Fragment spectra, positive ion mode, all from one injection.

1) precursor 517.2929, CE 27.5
(81.0706 10) [C6H9+], (95.0861 8) [C7H11+], (113.0002 100) [CH6O4P+], (123.0807 13) [C8H11O+], (135.0805 9) [C9H11O+], (179.1432 18) [C12H19O+], (187.0368 14) [C4H12O6P+], (331.2633 41) [C22H35O2+], (405.3004 27) [C25H41O4+], (517.2933 14) [precursor]
-> Best ion formula, uncertain: C26H46O8P+.

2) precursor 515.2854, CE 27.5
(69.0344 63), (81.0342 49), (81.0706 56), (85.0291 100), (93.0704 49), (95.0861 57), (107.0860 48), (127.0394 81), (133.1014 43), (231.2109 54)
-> By mass alone: 133.1014 C10H13+, 127.0394 C6H7O3+, 107.0860 C8H11+, 95.0861 C7H11+, 93.0704 C7H9+, 85.0291 C4H5O2+. No confident formula. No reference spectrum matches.

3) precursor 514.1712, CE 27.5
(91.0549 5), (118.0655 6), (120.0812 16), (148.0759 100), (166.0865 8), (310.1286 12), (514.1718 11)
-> Ranked ion formulas (unconfirmed): C26H28NO10+ 0.90. If C26H28NO10+: fragments: 310.1286 C15H20NO6+, 166.0865 C9H12NO2+, 148.0759 C9H10NO+, 120.0812 C8H10N+, 118.0655 C8H8N+, 91.0549 C7H7+. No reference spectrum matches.

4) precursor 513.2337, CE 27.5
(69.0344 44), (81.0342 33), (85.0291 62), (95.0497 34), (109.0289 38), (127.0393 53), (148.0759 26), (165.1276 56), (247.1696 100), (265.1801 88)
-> By mass alone: 165.1276 C11H17O+, 127.0393 C6H7O3+, 109.0289 C6H5O2+, 95.0497 C6H7O+, 85.0291 C4H5O2+. No confident formula. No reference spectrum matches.

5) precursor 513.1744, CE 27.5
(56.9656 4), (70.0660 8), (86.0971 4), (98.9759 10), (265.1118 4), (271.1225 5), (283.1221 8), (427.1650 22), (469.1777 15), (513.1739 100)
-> By mass alone: 86.0971 C5H12N+. Possible markers: 86.0971 (leucine or isoleucine immonium). No confident formula. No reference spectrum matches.

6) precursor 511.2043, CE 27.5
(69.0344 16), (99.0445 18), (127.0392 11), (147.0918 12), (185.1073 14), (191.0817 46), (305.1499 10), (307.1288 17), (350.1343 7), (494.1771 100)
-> By mass alone: 147.0918 C9H11N2+, 127.0392 C6H7O3+, 99.0445 C5H7O2+. Ranked ion formulas (unconfirmed): C22H31N4O10+ 0.46; C23H35N4O5S2+ 0.42. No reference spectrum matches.

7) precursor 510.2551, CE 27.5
(70.0659 55), (81.0706 45) [C6H9+], (209.0815 47) [C11H13O4+], (209.1538 100) [C13H21O2+], (227.1643 56) [C13H23O3+], (295.0602 62), (321.0750 40), (349.0714 59), (475.1037 48), (493.1143 79)
-> Best ion formula, uncertain: C22H40NO12+.

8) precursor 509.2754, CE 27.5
(69.0343 67) [C4H5O+], (81.0342 61) [C5H5O+], (85.0291 100) [C4H5O2+], (109.0289 65) [C6H5O2+], (127.0392 92) [C6H7O3+], (145.1013 43) [C11H13+], (159.1171 37) [C12H15+], (173.1328 39) [C13H17+], (177.0547 42) [C10H9O3+], (243.2112 57) [C18H27+]
-> Best ion formula, uncertain: C27H41O9+.

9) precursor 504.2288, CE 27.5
(69.0343 5) [C4H5O+], (72.0816 9), (81.0342 6) [C5H5O+], (85.0291 11) [C4H5O2+], (86.0971 11), (89.0603 54) [C4H9O2+], (127.0393 5) [C6H7O3+], (133.0861 28) [C6H13O3+], (177.1124 5) [C8H17O4+], (239.1490 100) [C10H23O6+]
-> Best ion formula, uncertain: C19H38NO14+.

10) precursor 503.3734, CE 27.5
(55.0552 17) [C4H7+], (67.0551 63) [C5H7+], (79.0550 37) [C6H7+], (81.0706 100) [C6H9+], (91.0548 26) [C7H7+], (93.0705 37) [C7H9+], (95.0861 25) [C7H11+], (107.0860 20) [C8H11+], (133.1014 18) [C10H13+], (503.3737 76) [precursor]
-> Best ion formula, uncertain: C31H51O5+.

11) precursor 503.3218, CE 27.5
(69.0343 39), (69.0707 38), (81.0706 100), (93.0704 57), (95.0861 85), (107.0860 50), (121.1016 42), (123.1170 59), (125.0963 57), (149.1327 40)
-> By mass alone: 149.1327 C11H17+, 125.0963 C8H13O+, 123.1170 C9H15+, 121.1016 C9H13+, 107.0860 C8H11+, 95.0861 C7H11+, 93.0704 C7H9+. No confident formula. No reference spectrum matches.

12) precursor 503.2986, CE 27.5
(67.0550 2) [C5H7+], (81.0704 3) [C6H9+], (93.0705 1) [C7H9+], (95.0861 2) [C7H11+], (105.0702 2) [C8H9+], (107.0861 1) [C8H11+], (235.1305 5) [C12H20NaO3+], (269.1753 1) [C15H25O4+], (291.1569 4) [C15H24NaO4+], (503.2980 100) [precursor]
-> Ion C27H44NaO7+, likely [M+Na]+ of C27H44O7; structure open.

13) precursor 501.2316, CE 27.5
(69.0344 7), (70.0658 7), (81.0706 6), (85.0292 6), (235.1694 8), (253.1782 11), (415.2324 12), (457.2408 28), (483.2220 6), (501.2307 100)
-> Neutral losses: H2O to 483.2220, C3H2O3 to 415.2324. No confident formula. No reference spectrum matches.

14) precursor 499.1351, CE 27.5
(70.0659 20) [C4H8N+], (72.0816 12) [C4H10N+], (118.0655 31) [C8H8N+], (130.0657 26) [C9H8N+], (146.0603 67) [C9H8NO+], (163.0391 34) [C9H7O3+], (170.0602 16) [C11H8NO+], (188.0709 100) [C11H10NO2+], (205.0979 37) [C11H13N2O2+], (221.0304 13) [C7H9O8+]
-> Best ion formula, uncertain: C24H23N2O10+.

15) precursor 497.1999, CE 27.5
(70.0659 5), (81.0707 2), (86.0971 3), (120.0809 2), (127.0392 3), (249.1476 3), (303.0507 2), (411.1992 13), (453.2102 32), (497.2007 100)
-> Neutral losses: CO2 to 453.2102, C3H2O3 to 411.1992. By mass alone: 127.0392 C6H7O3+, 120.0809 C8H10N+, 86.0971 C5H12N+. No confident formula. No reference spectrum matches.

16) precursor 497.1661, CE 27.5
(69.0707 7) [C5H9+], (85.0291 6) [C4H5O2+], (86.0971 6), (91.0548 6) [C7H7+], (107.0497 6) [C7H7O+], (119.0495 7) [C8H7O+], (120.0813 8), (163.0391 100) [C9H7O3+], (231.1022 4) [C14H15O3+], (249.1123 56) [C14H17O4+]
-> Best ion formula, uncertain: C23H29O12+.

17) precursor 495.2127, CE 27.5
(82.0659 21) [C5H8N+], (83.0737 16), (84.0815 100) [C5H10N+], (128.0708 18) [C6H10NO2+], (180.1260 17) [C10H16N2O+•], (191.0340 8) [C10H7O4+], (226.1314 30) [C11H18N2O3+•], (247.1834 6), (293.1860 25) [C16H25N2O3+], (495.2124 18) [precursor]
-> Best ion formula, uncertain: C27H31N2O7+.

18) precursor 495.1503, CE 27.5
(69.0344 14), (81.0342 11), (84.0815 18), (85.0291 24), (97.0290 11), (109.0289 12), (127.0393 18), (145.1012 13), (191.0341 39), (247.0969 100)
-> By mass alone: 145.1012 C11H13+, 127.0393 C6H7O3+, 109.0289 C6H5O2+, 97.0290 C5H5O2+. No confident formula. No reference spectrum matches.

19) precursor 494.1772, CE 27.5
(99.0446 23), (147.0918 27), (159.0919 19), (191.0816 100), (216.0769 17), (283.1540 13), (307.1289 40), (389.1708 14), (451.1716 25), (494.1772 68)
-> Probably not a sample metabolite as such: calcium adduct ion, CaC16H35N2O11Na+.

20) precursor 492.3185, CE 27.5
(55.0551 5) [C4H7+], (60.0817 12) [C3H10N+], (72.0816 29) [C4H10N+], (84.0815 29) [C5H10N+], (86.0971 9) [C5H12N+], (120.0811 63) [C8H10N+], (130.0864 12) [C6H12NO2+], (177.1024 9) [C10H13N2O+], (189.1599 4) [C9H21N2O2+], (492.3182 100) [precursor]
-> Best ion formula, uncertain: C25H42N5O5+.

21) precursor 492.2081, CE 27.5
(69.0343 42) [C4H5O+], (70.0659 41) [C4H8N+], (85.0291 41) [C4H5O2+], (99.0447 38) [C5H7O2+], (105.0704 69) [C8H9+], (107.0858 50) [C8H11+], (133.1014 66) [C10H13+], (191.1434 74) [C13H19O+], (209.1538 100) [C13H21O2+], (281.1383 66) [C15H21O5+]
-> Best ion formula, uncertain: C21H34NO12+.

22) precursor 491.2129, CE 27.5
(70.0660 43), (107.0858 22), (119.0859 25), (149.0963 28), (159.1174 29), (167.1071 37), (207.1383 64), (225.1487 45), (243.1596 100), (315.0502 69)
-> Neutral losses: C12H20O10 to 167.1071. By mass alone: 167.1071 C10H15O2+, 159.1174 C12H15+, 149.0963 C10H13O+, 119.0859 C9H11+, 107.0858 C8H11+. No confident formula. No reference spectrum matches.

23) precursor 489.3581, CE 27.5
(81.0705 48) [C6H9+], (91.0550 54) [C7H7+], (93.0706 68) [C7H9+], (95.0860 72) [C7H11+], (105.0704 69) [C8H9+], (119.0858 100) [C9H11+], (131.0855 63) [C10H11+], (133.1018 58) [C10H13+], (201.1641 92) [C15H21+], (261.1132 54) [C15H17O4+]
-> [M+H]+ of C30H48O5; probably euscaphic acid, CC1CCC2(C(=O)O)CCC3(C)C(=CCC4C5(C)CC(O)C(O)C(C)(C)C5CCC43C)C2C1(C)O or a near isomer.
Structure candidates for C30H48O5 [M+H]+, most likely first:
  euscaphic acid, CC1CCC2(C(=O)O)CCC3(C)C(=CCC4C5(C)CC(O)C(O)C(C)(C)C5CCC43C)C2C1(C)O, p=46%
  Asiatic Acid, CC1CCC2(C(=O)O)CCC3(C)C(=CCC4C5(C)CC(O)C(O)C(C)(CO)C5CCC43C)C2C1C, p=19%
  arjunic acid, CC1(C)CCC2(C(=O)O)CCC3(C)C(=CCC4C5(C)CC(O)C(O)C(C)(C)C5CCC43C)C2C1O, p=7%
  bayogenin, CC1(C)CCC2(C(=O)O)CCC3(C)C(=CCC4C5(C)CC(O)C(O)C(C)(CO)C5CCC43C)C2C1, p=6%
  CC1CC(C(=O)O)C2CCC3(C)C(=CCC4C5(C)CC(O)C(O)C(C)(CO)C5CCC43C)C2C1C, p=3%
  other, p=19%

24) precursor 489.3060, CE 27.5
(57.0708 89) [C4H9+], (71.0136 46) [C3H3O2+], (71.0863 64) [C5H11+], (73.0292 50) [C3H5O2+], (81.0706 54) [C6H9+], (85.0291 100) [C4H5O2+], (95.0861 74) [C7H11+], (113.0237 44) [C5H5O3+], (239.2371 59) [C16H31O+], (313.2737 92) [C19H37O3+]
-> Best ion formula, uncertain: C25H45O9+.

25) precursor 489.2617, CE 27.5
(67.0551 59) [C5H7+], (79.0550 42) [C6H7+], (81.0706 67) [C6H9+], (93.0705 50) [C7H9+], (95.0862 49) [C7H11+], (98.9847 89) [H4O4P+], (107.0860 34) [C8H11+], (155.0105 81) [C3H8O5P+], (261.2214 42) [C18H29O+], (335.2581 100) [C21H35O3+]
-> Best ion formula, uncertain: C24H42O8P+.

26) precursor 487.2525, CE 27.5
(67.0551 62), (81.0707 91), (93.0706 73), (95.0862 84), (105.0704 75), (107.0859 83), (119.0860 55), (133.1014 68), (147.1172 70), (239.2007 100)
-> By mass alone: 147.1172 C11H15+, 133.1014 C10H13+, 119.0860 C9H11+, 107.0859 C8H11+, 105.0704 C8H9+, 95.0862 C7H11+. No confident formula. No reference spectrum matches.

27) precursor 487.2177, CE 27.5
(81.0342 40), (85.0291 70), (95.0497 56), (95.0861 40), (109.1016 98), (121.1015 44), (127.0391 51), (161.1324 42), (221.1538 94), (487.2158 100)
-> By mass alone: 161.1324 C12H17+, 127.0391 C6H7O3+, 121.1015 C9H13+, 109.1016 C8H13+, 95.0861 C7H11+, 95.0497 C6H7O+, 85.0291 C4H5O2+. No confident formula. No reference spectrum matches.

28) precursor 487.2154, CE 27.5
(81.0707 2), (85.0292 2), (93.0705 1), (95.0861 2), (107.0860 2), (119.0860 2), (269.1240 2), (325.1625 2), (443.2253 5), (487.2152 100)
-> Neutral losses: CO2 to 443.2253, C6H10O5 to 325.1625. By mass alone: 119.0860 C9H11+, 107.0860 C8H11+, 95.0861 C7H11+, 93.0705 C7H9+. No confident formula. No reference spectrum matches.

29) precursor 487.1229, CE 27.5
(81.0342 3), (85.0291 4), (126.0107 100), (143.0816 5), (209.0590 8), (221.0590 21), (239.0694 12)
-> Ranked ion formulas (unconfirmed): C16H27N2O13S+ 0.09. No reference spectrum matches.

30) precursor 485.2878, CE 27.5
(57.0708 27) [C4H9+], (67.0550 7) [C5H7+], (71.0864 18) [C5H11+], (81.0704 10) [C6H9+], (85.1019 9) [C6H13+], (95.0862 11) [C7H11+], (98.9847 25) [H4O4P+], (133.1011 9) [C10H13+], (155.0105 14) [C3H8O5P+], (313.2739 100) [C19H37O3+]
-> A weak lead: LPG 16:0, C22H45O9P, [M+H]+.

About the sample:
Organism listed for the study: Ficus carica
Mass spectrometer: Q Exactive
Dataset: Reference metabolome of Ficus carica, several tissues, redundant spectra removed
